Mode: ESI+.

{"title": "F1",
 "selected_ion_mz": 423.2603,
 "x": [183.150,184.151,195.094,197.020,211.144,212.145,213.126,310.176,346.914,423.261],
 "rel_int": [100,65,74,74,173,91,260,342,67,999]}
Tentative composition C21H35N4O5+. (p = 0.77). Eluted at 1.9 min.
Ranked candidates for C21H34N4O5 [M+H]+: CCC(C)C(N)C(=O)N1CCCC1C(=O)N1CCCC1C(=O)N1CCCC1C(=O)O (in silico) (0.06); CC(C)CC(N)C(=O)N1CCCC1C(=O)N1CCCC1C(=O)N1CCCC1C(=O)O (in silico) (0.04); other (0.90)
Assigned peaks: 183.150: C10H19N2O+; 197.020: C7H5N2O5+; 211.144: C11H19N2O2+; 212.145: C15H18N+; 213.126: C13H15N3+•; 310.176: C15H24N3O4+; 423.261: C21H35N4O5+ precursor

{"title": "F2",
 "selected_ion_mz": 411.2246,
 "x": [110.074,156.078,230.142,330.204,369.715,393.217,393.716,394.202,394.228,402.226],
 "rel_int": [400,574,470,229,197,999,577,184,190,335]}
No confident match or formula. Eluted at 2.0 min.

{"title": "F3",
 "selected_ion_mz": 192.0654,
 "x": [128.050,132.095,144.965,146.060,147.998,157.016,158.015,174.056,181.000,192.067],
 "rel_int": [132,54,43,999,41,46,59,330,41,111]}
Tentatively (2-oxo-2,3-dihydro-1H-indol-3-yl)acetic acid, O=C(O)CC1C(O)=Nc2ccccc21 (C10H9NO3, [M+H]+). This scan alone may not settle the call. (p = 0.57). Eluted at 2.1 min.
Ranked candidates for C10H9NO3 [M+H]+: (2-oxo-2,3-dihydro-1H-indol-3-yl)acetic acid, O=C(O)CC1C(O)=Nc2ccccc21 (0.57); 5-hydroxyindole-3-acetic acid, O=C(O)Cc1c[nH]c2ccc(O)cc12 (0.04); other (0.39)
Assigned peaks: 128.050: C9H6N+ loss of CH2O2 + H2O; 146.060: C9H8NO+ loss of CH2O2; 192.067: C10H10NO3+ precursor

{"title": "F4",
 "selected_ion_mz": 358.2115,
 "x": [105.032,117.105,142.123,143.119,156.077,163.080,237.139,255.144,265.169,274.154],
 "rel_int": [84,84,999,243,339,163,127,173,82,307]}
Low-mass fragments fit 143.119 C7H15N2O+. Eluted at 2.2 min.

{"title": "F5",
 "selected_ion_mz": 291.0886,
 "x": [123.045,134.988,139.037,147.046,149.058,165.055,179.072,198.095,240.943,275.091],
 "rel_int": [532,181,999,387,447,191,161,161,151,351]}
Unassigned. Eluted at 2.2 min.

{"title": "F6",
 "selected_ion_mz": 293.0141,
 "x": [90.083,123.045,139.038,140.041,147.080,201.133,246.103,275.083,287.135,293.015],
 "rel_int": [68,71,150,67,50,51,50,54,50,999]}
Tentative composition C9H10N4NaO2S2+. This scan alone may not settle the call. Eluted at 2.2 min.

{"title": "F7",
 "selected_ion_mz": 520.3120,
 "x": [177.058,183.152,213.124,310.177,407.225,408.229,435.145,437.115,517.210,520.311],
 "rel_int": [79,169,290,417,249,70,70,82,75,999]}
Likely formula C26H41N5O6 ([M+H]+, ion C26H42N5O6+). Likely class: Polypeptides. This scan alone may not settle the call. (p = 0.91). Eluted at 2.3 min.
Ranked candidates for C26H41N5O6 [M+H]+: CCC(C)C(N)C(=O)N1CCCC1C(=O)N1CCCC1C(=O)N1CCCC1C(=O)N1CCCC1C(=O)O (in silico) (0.11); CC(C)CC(N)C(=O)N1CCCC1C(=O)N1CCCC1C(=O)N1CCCC1C(=O)N1CCCC1C(=O)O (in silico) (0.07); other (0.82)
Assigned peaks: 177.058: C13H7N+•; 213.124: C10H17N2O3+; 520.311: C26H42N5O6+ precursor

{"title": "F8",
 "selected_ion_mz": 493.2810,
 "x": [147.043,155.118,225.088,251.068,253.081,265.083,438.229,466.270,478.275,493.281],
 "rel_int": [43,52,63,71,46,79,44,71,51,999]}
Likely formula C28H36N4O4 ([M+H]+, ion C28H37N4O4+). This scan alone may not settle the call. (p = 0.79). Eluted at 2.3 min.
Ranked candidates for C28H36N4O4 [M+H]+: O=C1C2c3cc(ccc3OC2c2ccc(O)cc2)C2CC(O)=NCCCN1CCCCNCCCN2 (0.30); O=C1CC2NCCCNCCCCN(CCCN1)C(=O)C1c3c(cccc32)OC1c1ccc(O)cc1 (0.09); O=C1CC2NCCCNCCCCN(CCCN1)C(=O)C=Cc1ccc(O)c(c1)Oc1ccc2cc1 (0.04); other (0.57)
Assigned peaks: 147.043: C7H5N3O+•; 155.118: C8H15N2O+; 225.088: C10H13N2O4+; 251.068: C14H9N3O2+•; 265.083: C15H11N3O2+•; 438.229: C24H30N4O4+•; 466.270: C27H36N3O4+ loss of HCN; 493.281: C28H37N4O4+ precursor

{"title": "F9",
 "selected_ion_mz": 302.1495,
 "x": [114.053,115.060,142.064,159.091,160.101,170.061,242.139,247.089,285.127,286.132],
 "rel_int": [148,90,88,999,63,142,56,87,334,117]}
Likely trp-pro, NC(Cc1c[nH]c2ccccc12)C(=O)N1CCCC1C(=O)O or a close isomer (C16H19N3O3, [M+H]+). Likely class: Carboxylic acids and derivatives. (p = 0.74). Eluted at 2.3 min.
Ranked candidates for C16H19N3O3 [M+H]+: trp-pro, NC(Cc1c[nH]c2ccccc12)C(=O)N1CCCC1C(=O)O (0.45); NC(Cc1cc2ccccc2[nH]1)C(=O)N1CCCC1C(=O)O (0.04); other (0.51)
Assigned peaks: 159.091: C10H11N2+; 170.061: C11H8NO+

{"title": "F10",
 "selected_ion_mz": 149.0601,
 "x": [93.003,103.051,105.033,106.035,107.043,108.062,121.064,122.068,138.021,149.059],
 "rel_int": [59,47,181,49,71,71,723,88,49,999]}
Likely formula C9H8O2 ([M+H]+, ion C9H9O2+). (p = 0.88). Eluted at 2.4 min.
Assigned peaks: 105.033: C7H5O+ loss of C2H4O; 121.064: C8H9O+ loss of CO; 149.059: C9H9O2+ precursor

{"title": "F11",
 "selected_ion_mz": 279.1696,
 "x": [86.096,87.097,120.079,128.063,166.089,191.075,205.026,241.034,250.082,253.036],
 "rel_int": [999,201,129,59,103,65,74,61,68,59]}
Likely formula C15H22N2O3 ([M+H]+, ion C15H23N2O3+). Likely class: Carboxylic acids and derivatives. (p = 0.89). Eluted at 2.4 min.
Assigned peaks: 86.096: C5H12N+; 120.079: C8H10N+

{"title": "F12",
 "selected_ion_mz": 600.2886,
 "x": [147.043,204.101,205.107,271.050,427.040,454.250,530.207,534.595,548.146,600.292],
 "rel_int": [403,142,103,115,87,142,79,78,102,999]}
Tentative composition C31H42N3O9+. This scan alone may not settle the call. (p = 0.80). Eluted at 2.4 min.
Assigned peaks: 147.043: C9H7O2+; 204.101: C12H14NO2+; 205.107: C9H17O5+; 454.250: C29H32N3O2+; 600.292: C31H42N3O9+ precursor

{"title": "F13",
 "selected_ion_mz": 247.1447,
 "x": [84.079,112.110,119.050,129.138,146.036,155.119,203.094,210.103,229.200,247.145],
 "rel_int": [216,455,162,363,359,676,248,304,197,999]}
Tentative composition C14H19N2O2+. This scan alone may not settle the call. Eluted at 2.5 min.

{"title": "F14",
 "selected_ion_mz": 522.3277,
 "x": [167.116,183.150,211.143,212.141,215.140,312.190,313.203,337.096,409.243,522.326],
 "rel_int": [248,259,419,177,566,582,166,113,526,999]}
Likely formula C26H43N5O6 ([M+H]+, ion C26H44N5O6+). This scan alone may not settle the call. (p = 0.90). Eluted at 2.5 min.
Ranked candidates for C26H43N5O6 [M+H]+: CCC(C)C(N)C(=O)N1CCCC1C(=O)N1CCCC1C(=O)N1CCCC1C(=O)NC(C(=O)O)C(C)C (in silico) (0.08); CC(C)CC(N)C(=O)N1CCCC1C(=O)N1CCCC1C(=O)N1CCCC1C(=O)NC(C(=O)O)C(C)C (in silico) (0.07); other (0.85)
Assigned peaks: 167.116: C7H13N5+•; 183.150: C10H19N2O+; 211.143: C11H19N2O2+; 215.140: C10H19N2O3+; 409.243: C20H33N4O5+; 522.326: C26H44N5O6+ precursor

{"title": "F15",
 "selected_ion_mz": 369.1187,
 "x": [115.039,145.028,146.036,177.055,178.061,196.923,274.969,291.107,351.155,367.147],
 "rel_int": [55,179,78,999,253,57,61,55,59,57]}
Tentatively 3-O-Feruloylquinic acid, COc1cc(C=CC(=O)OC2CC(O)(C(=O)O)CC(O)C2O)ccc1O (C17H20O9, [M+H]+). Likely class: Cinnamic acids and derivatives. (p = 0.56). Eluted at 2.5 min.
Ranked candidates for C17H20O9 [M+H]+: 3-O-Feruloylquinic acid, COc1cc(C=CC(=O)OC2CC(O)(C(=O)O)CC(O)C2O)ccc1O (0.56); COc1ccc(C=CC(=O)OC2CC(O)(C(=O)O)CC(O)C2O)cc1O (0.04); other (0.40)
Assigned peaks: 115.039: C5H7O3+; 145.028: C9H5O2+; 177.055: C10H9O3+; 178.061: C10H10O3+•

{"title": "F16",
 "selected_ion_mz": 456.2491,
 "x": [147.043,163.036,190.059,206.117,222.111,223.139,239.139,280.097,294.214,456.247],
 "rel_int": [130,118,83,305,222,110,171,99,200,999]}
Likely formula C25H33N3O5 ([M+H]+, ion C25H34N3O5+). This scan alone may not settle the call. (p = 0.79). Eluted at 2.5 min.
Ranked candidates for C25H33N3O5 [M+H]+: NCCCNCCCCN(C(=O)C=Cc1ccc(O)cc1)C(=O)CCc1ccc(O)c(O)c1 (0.05); O=C(C=Cc1ccc(O)c(O)c1)NCCCCNCCCNC(=O)CCc1ccc(O)cc1 (in silico) (0.05); O=C(C=Cc1ccc(O)c(O)c1)NCCCNCCCCNC(=O)CCc1ccc(O)cc1 (in silico) (0.04); other (0.86)
Assigned peaks: 147.043: C7H5N3O+•; 163.036: C4H7N2O5+; 206.117: C12H16NO2+; 239.139: C12H19N2O3+; 280.097: C17H14NO3+; 456.247: C25H34N3O5+ precursor

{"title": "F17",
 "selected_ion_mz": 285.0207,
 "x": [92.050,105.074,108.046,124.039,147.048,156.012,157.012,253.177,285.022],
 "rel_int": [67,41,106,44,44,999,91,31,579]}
Tentatively Sulfachloropyridazine, Nc1ccc(S(=O)(=O)Nc2ccc(Cl)nn2)cc1 (C10H9ClN4O2S, [M+H]+). Likely class: Benzene and substituted derivatives. This scan alone may not settle the call. (p = 0.54). Eluted at 2.5 min.
Ranked candidates for C10H9ClN4O2S [M+H]+: Sulfachloropyridazine, Nc1ccc(S(=O)(=O)Nc2ccc(Cl)nn2)cc1 (0.54); Sulfaclozine, Nc1ccc(S(=O)(=O)Nc2cncc(Cl)n2)cc1 (0.28); sulfachlorpyrazine, Nc1ccc(S(=O)(=O)Nc2cnc(Cl)cn2)cc1 (0.03); other (0.15)
Assigned peaks: 92.050: C6H6N+; 124.039: C6H6NO2+; 156.012: C6H6NO2S+; 285.022: C10H10ClN4O2S+ precursor

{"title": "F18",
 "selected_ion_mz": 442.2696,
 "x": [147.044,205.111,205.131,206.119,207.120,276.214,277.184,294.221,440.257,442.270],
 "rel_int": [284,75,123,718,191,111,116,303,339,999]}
Tentative composition C25H36N3O4+. This scan alone may not settle the call. Eluted at 2.6 min.

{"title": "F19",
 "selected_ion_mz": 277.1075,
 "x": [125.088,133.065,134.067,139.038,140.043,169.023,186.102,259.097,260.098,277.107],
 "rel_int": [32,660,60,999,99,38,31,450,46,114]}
Likely formula C15H16O5 ([M+H]+, ion C15H17O5+). This scan alone may not settle the call. (p = 0.78). Eluted at 2.6 min.
Assigned peaks: 133.065: C9H9O+; 139.038: C7H7O3+; 259.097: C15H15O4+ loss of H2O; 277.107: C15H17O5+ precursor

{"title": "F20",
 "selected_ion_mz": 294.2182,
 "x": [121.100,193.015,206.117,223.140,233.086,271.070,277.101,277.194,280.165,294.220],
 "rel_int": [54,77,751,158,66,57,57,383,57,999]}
Likely formula C16H27N3O2 ([M+H]+, ion C16H28N3O2+). (p = 0.80). Eluted at 2.7 min.
Ranked candidates for C16H27N3O2 [M+H]+: Cc1ccc(OCC(=O)NCCCNCCCCN)cc1 (in silico) (0.09); COc1cccc(CC(=O)NCCCNCCCCN)c1 (in silico) (0.04); Cc1ccccc1OCC(=O)NCCCNCCCCN (in silico) (0.04); other (0.83)
Assigned peaks: 121.100: C9H13+; 206.117: C12H16NO2+ loss of C4H12N2; 294.220: C16H28N3O2+ precursor

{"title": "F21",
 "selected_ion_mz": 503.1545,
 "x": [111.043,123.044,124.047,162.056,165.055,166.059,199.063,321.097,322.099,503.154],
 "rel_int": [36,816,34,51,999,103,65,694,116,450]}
Tentative composition C25H27O11+. (p = 0.89). Eluted at 2.7 min.
Assigned peaks: 123.044: C7H7O2+; 165.055: C9H9O3+; 321.097: C16H17O7+; 503.154: C25H27O11+ precursor

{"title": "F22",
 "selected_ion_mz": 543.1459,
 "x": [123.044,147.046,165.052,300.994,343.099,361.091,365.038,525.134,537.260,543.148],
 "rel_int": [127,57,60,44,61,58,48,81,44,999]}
Tentative composition C25H28NaO12+. This scan alone may not settle the call. Eluted at 2.8 min.

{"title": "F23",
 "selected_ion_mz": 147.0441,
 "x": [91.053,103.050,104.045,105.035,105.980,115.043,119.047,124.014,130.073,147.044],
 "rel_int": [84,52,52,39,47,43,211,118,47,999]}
Composition C9H7O2+; not identified further. May be an in-source fragment. Eluted at 2.8 min.

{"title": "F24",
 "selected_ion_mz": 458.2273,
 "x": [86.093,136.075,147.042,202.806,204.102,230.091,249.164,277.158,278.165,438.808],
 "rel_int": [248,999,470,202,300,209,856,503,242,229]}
Tentative composition C24H32N3O6+. (p = 0.53). Eluted at 2.8 min.
Ranked candidates for C24H31N3O6 [M+H]+: Tyr-Leu-Tyr, CC(C)CC(NC(=O)C(N)Cc1ccc(O)cc1)C(=O)NC(Cc1ccc(O)cc1)C(=O)O (0.14); Tyr-Tyr-Leu, CC(C)CC(NC(=O)C(Cc1ccc(O)cc1)NC(=O)C(N)Cc1ccc(O)cc1)C(=O)O (0.06); Leu-Tyr-Tyr, CC(C)CC(N)C(=O)NC(Cc1ccc(O)cc1)C(=O)NC(Cc1ccc(O)cc1)C(=O)O (0.05); Tyr-Ile-Tyr, CCC(C)C(NC(=O)C(N)Cc1ccc(O)cc1)C(=O)NC(Cc1ccc(O)cc1)C(=O)O (0.05); other (0.70)
Assigned peaks: 136.075: C8H10NO+; 147.042: C7H5N3O+•; 204.102: C12H14NO2+; 230.091: C12H12N3O2+; 249.164: C19H21+; 277.158: C20H21O+; 278.165: C18H20N3+

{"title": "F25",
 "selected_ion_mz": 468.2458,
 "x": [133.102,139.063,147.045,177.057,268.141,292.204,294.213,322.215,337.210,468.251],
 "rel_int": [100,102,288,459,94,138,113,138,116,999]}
Likely formula C26H33N3O5 ([M+H]+, ion C26H34N3O5+). This scan alone may not settle the call. (p = 0.85). Eluted at 2.8 min.
Ranked candidates for C26H33N3O5 [M+H]+: COc1cc(C=CC(=O)NCCCCNCCCNC(=O)C=Cc2ccc(O)cc2)ccc1O (0.36); COc1cc(C=CC(=O)NCCCNCCCCNC(=O)C=Cc2ccc(O)cc2)ccc1O (0.10); COc1cc(C=CC(=O)N(CCCCN)CCCNC(=O)C=Cc2ccc(O)cc2)ccc1O (0.07); COc1cc(C=CC(=O)NCCCN(CCCCN)C(=O)C=Cc2ccc(O)cc2)ccc1O (0.06); COc1cc(C=CC(=O)N(CCCN)CCCCNC(=O)C=Cc2ccc(O)cc2)ccc1O (0.05); other (0.36)
Assigned peaks: 133.102: C10H13+; 139.063: C7H9NO2+•; 147.045: C9H7O2+; 177.057: C13H7N+•; 268.141: C13H20N2O4+•; 292.204: C21H26N+; 322.215: C22H28NO+; 337.210: C18H29N2O4+; 468.251: C26H34N3O5+ precursor

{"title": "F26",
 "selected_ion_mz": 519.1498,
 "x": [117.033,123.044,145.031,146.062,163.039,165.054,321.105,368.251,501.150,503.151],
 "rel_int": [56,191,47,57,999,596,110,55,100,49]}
Likely formula C25H26O12 ([M+H]+, ion C25H27O12+). (p = 0.80). Eluted at 2.8 min.
Ranked candidates for C25H26O12 [M+H]+: Tungtungmadic acid, O=C(C=Cc1ccc(O)c(O)c1)OC1CC(O)(C(=O)O)CC(O)C1OC(=O)CCc1ccc(O)c(O)c1 (0.14); O=C(C=Cc1ccc(O)c(O)c1)OC1CC(COO)(OC(=O)C=Cc2ccc(O)c(O)c2)CC(O)C1O (0.06); other (0.80)
Assigned peaks: 117.033: C8H5O+; 123.044: C7H7O2+; 163.039: C9H7O3+; 165.054: C9H9O3+

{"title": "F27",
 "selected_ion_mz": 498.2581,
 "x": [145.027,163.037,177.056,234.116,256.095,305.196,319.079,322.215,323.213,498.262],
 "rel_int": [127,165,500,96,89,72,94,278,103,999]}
[M+H]+ of C27H35N3O6; a weak lead is Di-feruloyl-spermidine, COc1cc(C=CC(=O)NCCCCNCCCNC(=O)C=Cc2ccc(O)c(OC)c2)ccc1O or something close to it. (p = 0.64). Eluted at 2.9 min.
Ranked candidates for C27H35N3O6 [M+H]+: Di-feruloyl-spermidine, COc1cc(C=CC(=O)NCCCCNCCCNC(=O)C=Cc2ccc(O)c(OC)c2)ccc1O (0.23); COc1cc(C=CC(=O)NCCCCN(CCCN)C(=O)C=Cc2ccc(O)c(OC)c2)ccc1O (0.07); COc1cc(C=CC(=O)NCCCN(CCCCN)C(=O)C=Cc2ccc(O)c(OC)c2)ccc1O (0.04); other (0.66)
Assigned peaks: 163.037: C7H5N3O2+•; 177.056: C13H7N+•; 234.116: C16H14N2+•; 305.196: C15H29O6+; 319.079: C14H13N3O6+•; 322.215: C22H28NO+; 323.213: C21H27N2O+; 498.262: C27H36N3O6+ precursor

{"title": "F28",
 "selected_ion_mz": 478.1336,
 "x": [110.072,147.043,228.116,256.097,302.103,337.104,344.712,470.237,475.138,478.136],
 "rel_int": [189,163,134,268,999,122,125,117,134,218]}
Tentative composition C22H24NO11+. This scan alone may not settle the call. (p = 0.73). Eluted at 2.9 min.
Assigned peaks: 147.043: C9H7O2+; 228.116: C15H16O2+•; 256.097: C15H14NO3+; 302.103: C16H16NO5+; 337.104: C20H17O5+; 478.136: C22H24NO11+ precursor

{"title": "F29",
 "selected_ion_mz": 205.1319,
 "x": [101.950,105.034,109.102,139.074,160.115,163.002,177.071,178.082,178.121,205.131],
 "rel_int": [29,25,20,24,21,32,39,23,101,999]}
Composition C10H18N2NaO+; not identified further. This scan alone may not settle the call. Eluted at 3.0 min.

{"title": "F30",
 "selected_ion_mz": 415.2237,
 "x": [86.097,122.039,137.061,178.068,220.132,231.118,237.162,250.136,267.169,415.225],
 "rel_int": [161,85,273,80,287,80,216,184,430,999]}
Likely formula C23H30N2O5 ([M+H]+, ion C23H31N2O5+). This scan alone may not settle the call. (p = 0.92). Eluted at 3.0 min.
Ranked candidates for C23H30N2O5 [M+H]+: COc1cc(CCC(=O)NCCCCNC(=O)CCc2ccc(O)cc2)ccc1O (in silico) (0.17); other (0.83)
Assigned peaks: 86.097: C5H12N+; 220.132: C13H18NO2+; 237.162: C13H21N2O2+; 250.136: C18H18O+•; 267.169: C14H23N2O3+; 415.225: C23H31N2O5+ precursor

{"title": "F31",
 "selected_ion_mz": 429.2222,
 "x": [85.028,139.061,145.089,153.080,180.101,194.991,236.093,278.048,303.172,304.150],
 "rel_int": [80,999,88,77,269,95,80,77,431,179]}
Tentative composition C21H29N6O4+. This scan alone may not settle the call. (p = 0.72). Eluted at 3.0 min.
Assigned peaks: 85.028: C4H5O2+; 139.061: C5H7N4O+; 180.101: C10H14NO2+; 303.172: C17H23N2O3+

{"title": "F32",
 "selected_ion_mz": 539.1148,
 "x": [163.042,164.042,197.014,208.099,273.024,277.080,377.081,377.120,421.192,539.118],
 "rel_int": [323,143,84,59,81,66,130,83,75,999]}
Composition C25H24NaO12+; not identified further. This scan alone may not settle the call. Eluted at 3.1 min.

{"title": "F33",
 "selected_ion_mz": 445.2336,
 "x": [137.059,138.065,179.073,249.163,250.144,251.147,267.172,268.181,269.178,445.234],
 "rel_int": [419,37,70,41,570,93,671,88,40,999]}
Tentatively JBIR-94, COc1cc(CCC(=O)NCCCCNC(=O)CCc2ccc(O)c(OC)c2)ccc1O (C24H32N2O6, [M+H]+). Likely class: Phenols. (p = 0.66). Eluted at 3.1 min.
Ranked candidates for C24H32N2O6 [M+H]+: JBIR-94, COc1cc(CCC(=O)NCCCCNC(=O)CCc2ccc(O)c(OC)c2)ccc1O (0.66); other (0.34)
Assigned peaks: 137.059: C8H9O2+; 179.073: C13H9N+•; 249.163: C19H21+; 250.144: C14H20NO3+; 267.172: C14H23N2O3+; 268.181: C19H24O+•; 445.234: C24H33N2O6+ precursor

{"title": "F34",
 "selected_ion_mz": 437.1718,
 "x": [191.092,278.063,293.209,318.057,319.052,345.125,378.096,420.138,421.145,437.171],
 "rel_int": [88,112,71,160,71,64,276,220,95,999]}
Tentative composition C24H25N2O6+. This scan alone may not settle the call. Eluted at 3.2 min.

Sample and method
Organism or sample type: Homo sapiens
Mass spectrometer: impact
This injection: method: C18 reverse phase, ESI positive, Maxis Impact HD; extract: ethanol-water (9:1); time: day 12; material: feces; clinical group: healthy
Data set: Malawi Legume Study
MassIVE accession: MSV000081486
